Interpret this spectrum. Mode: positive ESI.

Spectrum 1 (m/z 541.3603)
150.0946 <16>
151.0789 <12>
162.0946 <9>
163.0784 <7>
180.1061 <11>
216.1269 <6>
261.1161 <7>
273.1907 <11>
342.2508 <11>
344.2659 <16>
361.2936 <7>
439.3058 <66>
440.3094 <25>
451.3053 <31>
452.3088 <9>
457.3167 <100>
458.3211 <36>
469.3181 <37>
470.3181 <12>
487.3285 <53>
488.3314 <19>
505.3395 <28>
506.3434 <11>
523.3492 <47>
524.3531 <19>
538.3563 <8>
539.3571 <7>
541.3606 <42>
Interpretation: Mass differences fit H2O to 523.3492, 2 H2O to 505.3395, 3 H2O to 487.3285. Formula: undetermined. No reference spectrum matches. Observed at 4.7 min.

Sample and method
Sample origin: Homo sapiens
Acquired on: impact
This injection: material: Urine; method: C18 RP-UHPLC, positive mode, Bruker Maxis Impact
Data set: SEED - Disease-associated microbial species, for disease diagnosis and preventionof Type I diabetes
